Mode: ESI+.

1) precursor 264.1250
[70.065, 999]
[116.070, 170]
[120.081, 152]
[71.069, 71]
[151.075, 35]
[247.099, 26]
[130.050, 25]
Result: Ranked ion formulas (unconfirmed): C11H22NO4S+ (84% of fragment height). Top candidate: [M+H]+ of C11H21NO4S. Under C11H22NO4S+: assigned ions: 120.081 C8H10N+, 116.070 C5H10NO2+, 70.065 C4H8N+. Retention 2.2 min.

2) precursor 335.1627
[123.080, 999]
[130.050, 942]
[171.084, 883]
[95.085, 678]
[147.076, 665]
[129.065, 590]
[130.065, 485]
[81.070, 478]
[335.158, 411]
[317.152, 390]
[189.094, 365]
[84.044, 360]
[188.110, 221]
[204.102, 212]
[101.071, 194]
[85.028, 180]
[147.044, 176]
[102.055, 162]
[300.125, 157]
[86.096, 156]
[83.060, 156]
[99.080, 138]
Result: Ion formula probably C14H27N2O5S+. Estimated probability 0.85. Retention 2.3 min.
Fragment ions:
  81.070 = C6H9+
  83.060 = C4H7N2+
  84.044 = C4H6NO+
  85.028 = C4H5O2+
  86.096 = C5H12N+
  95.085 = C7H11+
  99.080 = C6H11O+
  101.071 = C4H9N2O+
  102.055 = C4H8NO2+
  123.080 = C8H11O+
  129.065 = C5H9N2O2+
  130.050 = C5H8NO3+
  130.065 = C9H8N+
  147.044 = C9H7O2+
  147.076 = C5H11N2O3+
  171.084 = C9H15OS+
  188.110 = C9H18NOS+
  189.094 = C9H17O2S+
  204.102 = C12H14NO2+
  317.152 = C14H25N2O4S+ loss of H2O

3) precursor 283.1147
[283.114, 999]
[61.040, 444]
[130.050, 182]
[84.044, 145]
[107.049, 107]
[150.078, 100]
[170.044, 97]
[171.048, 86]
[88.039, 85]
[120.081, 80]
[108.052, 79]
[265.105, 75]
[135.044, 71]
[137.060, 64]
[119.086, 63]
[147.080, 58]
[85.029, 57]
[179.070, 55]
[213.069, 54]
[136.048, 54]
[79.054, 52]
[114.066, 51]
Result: Mass differences fit H2O to 265.105. Ranked ion formulas (unconfirmed): C10H15N6O4+ (87% of fragment height). Top candidate: [M+H]+ of C10H14N6O4. Under C10H15N6O4+: main product ions: 265.105 C10H13N6O3+, 170.044 C7H8NO4+, 150.078 C6H8N5+, 130.050 C5H8NO3+, 114.066 C4H8N3O+, 88.039 C3H6NO2+, 85.029 C4H5O2+, 84.044 C4H6NO+, 79.054 C6H7+. Retention 2.3 min.

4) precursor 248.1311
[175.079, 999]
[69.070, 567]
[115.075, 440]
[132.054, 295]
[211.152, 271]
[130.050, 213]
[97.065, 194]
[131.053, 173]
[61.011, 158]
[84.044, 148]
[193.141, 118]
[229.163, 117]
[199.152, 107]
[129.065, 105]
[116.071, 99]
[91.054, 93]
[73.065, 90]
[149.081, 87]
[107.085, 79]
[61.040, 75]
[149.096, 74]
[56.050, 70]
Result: Ion formula probably C11H22NO3S+. Estimated probability 0.57. Retention 2.3 min.
Fragment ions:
  56.050 = C3H6N+
  61.011 = C2H5S+
  69.070 = C5H9+
  73.065 = C4H9O+
  84.044 = C4H6NO+
  91.054 = C7H7+
  97.065 = C6H9O+
  107.085 = C8H11+
  115.075 = C6H11O2+
  116.071 = C5H10NO2+
  130.050 = C5H8NO3+
  131.053 = C6H11OS+
  149.096 = C10H13O+ loss of CH9NO2S
  175.079 = C8H15O2S+ loss of C3H7NO

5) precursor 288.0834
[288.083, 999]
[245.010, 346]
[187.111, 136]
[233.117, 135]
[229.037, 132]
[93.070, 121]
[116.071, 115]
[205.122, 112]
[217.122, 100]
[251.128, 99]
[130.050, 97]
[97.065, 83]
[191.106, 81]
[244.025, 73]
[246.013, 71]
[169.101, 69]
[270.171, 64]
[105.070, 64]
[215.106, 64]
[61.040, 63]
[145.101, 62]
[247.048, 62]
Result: Ion formula probably C13H15NNaO5+. Retention 2.4 min.

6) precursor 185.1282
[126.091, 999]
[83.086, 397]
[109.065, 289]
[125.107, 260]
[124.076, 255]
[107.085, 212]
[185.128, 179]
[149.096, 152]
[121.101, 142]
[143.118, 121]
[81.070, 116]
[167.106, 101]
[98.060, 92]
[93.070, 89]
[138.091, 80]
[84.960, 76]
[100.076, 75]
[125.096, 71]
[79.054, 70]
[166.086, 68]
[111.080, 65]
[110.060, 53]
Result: Likely formula C9H16N2O2 ([M+H]+, ion C9H17N2O2+). Estimated probability 0.77. Retention 2.3 min.
Fragment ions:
  79.054 = C6H7+
  81.070 = C6H9+
  83.086 = C6H11+
  93.070 = C7H9+ loss of C2H8N2O2
  98.060 = C5H8NO+ loss of C4H9NO
  100.076 = C5H10NO+ loss of C4H7NO
  107.085 = C8H11+ loss of CH6N2O2
  109.065 = C7H9O+ loss of C2H8N2O
  110.060 = C6H8NO+ loss of C3H9NO
  111.080 = C7H11O+ loss of C2H6N2O
  124.076 = C7H10NO+ loss of C2H7NO
  125.096 = C8H13O+ loss of CH4N2O
  125.107 = C7H13N2+ loss of C2H4O2
  126.091 = C7H12NO+ loss of C2H5NO
  138.091 = C8H12NO+ loss of CH5NO
  143.118 = C7H15N2O+ loss of C2H2O
  185.128 = C9H17N2O2+ precursor
Chance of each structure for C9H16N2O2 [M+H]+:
  41% N-[3-(2-oxopyrrolidin-1-yl)propyl]acetamide, CC(=O)NCCCN1CCCC1=O
  59% none of these

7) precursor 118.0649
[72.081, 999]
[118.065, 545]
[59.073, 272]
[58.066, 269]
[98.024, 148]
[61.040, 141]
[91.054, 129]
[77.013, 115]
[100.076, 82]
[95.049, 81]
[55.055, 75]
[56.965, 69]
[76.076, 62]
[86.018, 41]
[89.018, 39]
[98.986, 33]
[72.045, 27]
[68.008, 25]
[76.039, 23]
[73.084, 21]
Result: Ion formula probably C8H8N+. Possibly formed in the source. Retention 2.4 min.

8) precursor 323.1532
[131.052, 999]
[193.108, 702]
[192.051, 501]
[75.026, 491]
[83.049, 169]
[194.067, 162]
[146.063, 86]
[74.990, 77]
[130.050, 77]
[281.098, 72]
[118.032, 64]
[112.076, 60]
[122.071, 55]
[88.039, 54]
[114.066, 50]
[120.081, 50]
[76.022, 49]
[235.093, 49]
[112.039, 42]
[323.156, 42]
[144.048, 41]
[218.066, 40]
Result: Fragments with one fitting formula: 122.071 C6H8N3+, 120.081 C8H10N+, 114.066 C4H8N3O+, 112.076 C6H10NO+, 88.039 C3H6NO2+, 83.049 C5H7O+. Retention 2.3 min.

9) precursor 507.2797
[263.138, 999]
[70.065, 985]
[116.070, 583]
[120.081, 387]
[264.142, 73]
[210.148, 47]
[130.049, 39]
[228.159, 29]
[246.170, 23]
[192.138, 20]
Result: Fragments with one fitting formula: 120.081 C8H10N+, 116.070 C5H10NO2+, 70.065 C4H8N+. Retention 2.3 min.

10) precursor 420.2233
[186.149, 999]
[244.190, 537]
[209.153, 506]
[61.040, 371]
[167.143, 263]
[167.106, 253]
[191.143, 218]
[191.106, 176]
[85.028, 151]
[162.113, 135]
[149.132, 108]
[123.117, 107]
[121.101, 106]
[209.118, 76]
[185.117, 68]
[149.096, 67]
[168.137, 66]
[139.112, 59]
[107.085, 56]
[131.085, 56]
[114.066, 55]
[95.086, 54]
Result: Ion formula probably C19H34NO9+. This scan alone may not settle the call. Estimated probability 0.80. Retention 2.3 min.
Fragment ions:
  85.028 = C4H5O2+
  95.086 = C7H11+
  107.085 = C8H11+
  121.101 = C9H13+
  123.117 = C9H15+
  131.085 = C10H11+
  139.112 = C9H15O+
  149.096 = C10H13O+
  149.132 = C11H17+
  162.113 = C7H16NO3+
  167.106 = C10H15O2+
  167.143 = C11H19O+
  185.117 = C10H17O3+
  186.149 = C10H20NO2+
  191.106 = C12H15O2+
  191.143 = C13H19O+
  209.153 = C13H21O2+
  244.190 = C13H26NO3+

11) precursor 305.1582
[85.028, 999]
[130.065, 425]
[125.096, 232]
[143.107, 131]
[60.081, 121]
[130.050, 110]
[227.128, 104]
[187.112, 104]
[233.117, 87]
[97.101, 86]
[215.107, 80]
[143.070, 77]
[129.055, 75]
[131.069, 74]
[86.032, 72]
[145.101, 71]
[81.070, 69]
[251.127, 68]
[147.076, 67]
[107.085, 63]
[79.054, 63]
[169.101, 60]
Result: Mass differences fit C6H10O5 to 143.107, C6H12O6 to 125.096. Fragments with one fitting formula: 169.101 C13H13+, 147.076 C5H11N2O3+, 145.101 C11H13+, 143.107 C8H15O2+, 143.070 C7H11O3+, 130.050 C5H8NO3+, 129.055 C6H9O3+, 125.096 C8H13O+, 107.085 C8H11+, 97.101 C7H13+, 85.028 C4H5O2+, 81.070 C6H9+, 79.054 C6H7+, 60.081 C3H10N+. Retention 2.3 min.

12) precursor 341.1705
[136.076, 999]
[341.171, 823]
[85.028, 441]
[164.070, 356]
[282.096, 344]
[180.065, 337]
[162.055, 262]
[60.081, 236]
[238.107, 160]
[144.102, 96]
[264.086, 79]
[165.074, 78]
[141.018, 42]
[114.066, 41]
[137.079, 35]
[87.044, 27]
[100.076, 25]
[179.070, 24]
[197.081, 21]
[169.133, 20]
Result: Ion formula probably C16H25N2O6+. Estimated probability 0.66. Retention 2.4 min.
Fragment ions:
  60.081 = C3H10N+
  85.028 = C4H5O2+
  136.076 = C8H10NO+
  141.018 = C6H5O4+
  144.102 = C7H14NO2+
  162.055 = C9H8NO2+
  164.070 = C9H10NO2+
  180.065 = C9H10NO3+
  238.107 = C12H16NO4+
  264.086 = C13H14NO5+ loss of C3H11NO
  282.096 = C13H16NO6+ loss of C3H9N
  341.171 = C16H25N2O6+ precursor

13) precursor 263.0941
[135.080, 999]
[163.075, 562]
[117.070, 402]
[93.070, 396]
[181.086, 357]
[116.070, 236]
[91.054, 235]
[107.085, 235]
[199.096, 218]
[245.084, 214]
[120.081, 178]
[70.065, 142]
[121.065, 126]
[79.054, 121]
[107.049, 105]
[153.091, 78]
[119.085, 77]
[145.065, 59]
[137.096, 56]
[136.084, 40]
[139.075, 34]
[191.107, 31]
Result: Mass differences fit H2O to 245.084. Ranked ion formulas (unconfirmed): C14H16ClN2O+ (78% of fragment height); C13H16N2O2P+ (86% of fragment height). Top candidate: [M+H]+ of C14H15ClN2O. Under C14H16ClN2O+: main product ions: 245.084 C14H14ClN2+, 145.065 C10H9O+, 137.096 C9H13O+, 135.080 C9H11O+, 121.065 C8H9O+, 120.081 C8H10N+, 119.085 C9H11+, 117.070 C9H9+, 107.085 C8H11+, 107.049 C7H7O+, 93.070 C7H9+, 91.054 C7H7+, 79.054 C6H7+, 70.065 C4H8N+. Retention 2.3 min.

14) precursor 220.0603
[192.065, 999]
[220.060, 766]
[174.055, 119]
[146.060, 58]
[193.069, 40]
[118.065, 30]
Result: Tentatively 4-hydroxy-8-methoxyquinoline-2-carboxylic acid, COc1cccc2c(O)cc(C(=O)O)nc12 (C11H9NO4, [M+H]+). Class: Quinolines and derivatives. Estimated probability 0.56. Retention 2.3 min.
Fragment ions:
  146.060 = C9H8NO+ loss of C2H2O3
  174.055 = C10H8NO2+ loss of CH2O2
  192.065 = C10H10NO3+ loss of CO
  220.060 = C11H10NO4+ precursor
Chance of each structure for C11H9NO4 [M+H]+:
  56% 4-hydroxy-8-methoxyquinoline-2-carboxylic acid, COc1cccc2c(O)cc(C(=O)O)nc12
  44% none of these

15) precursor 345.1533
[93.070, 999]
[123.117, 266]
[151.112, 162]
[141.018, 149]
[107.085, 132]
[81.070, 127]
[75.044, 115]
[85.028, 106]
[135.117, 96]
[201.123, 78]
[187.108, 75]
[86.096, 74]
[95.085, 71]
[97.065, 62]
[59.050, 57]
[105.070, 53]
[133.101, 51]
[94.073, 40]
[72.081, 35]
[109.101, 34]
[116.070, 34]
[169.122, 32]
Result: Ion formula probably C16H25O8+. Estimated probability 0.83. Retention 2.2 min.
Fragment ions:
  59.050 = C3H7O+
  75.044 = C3H7O2+
  81.070 = C6H9+
  85.028 = C4H5O2+
  93.070 = C7H9+
  95.085 = C7H11+
  97.065 = C6H9O+
  105.070 = C8H9+
  107.085 = C8H11+
  123.117 = C9H15+
  133.101 = C10H13+
  135.117 = C10H15+
  141.018 = C6H5O4+
  151.112 = C10H15O+

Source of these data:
Sample origin: Homo sapiens
MS platform: Q Exactive
Study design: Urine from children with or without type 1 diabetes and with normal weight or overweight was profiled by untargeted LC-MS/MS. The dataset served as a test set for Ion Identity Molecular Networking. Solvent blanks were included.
Method: C18 RP-UHPLC, positive mode, Q Exactive
Clinical group: type 1 diabetes, overweight
Material: urine
Data set: IIN - Seed Urine Data
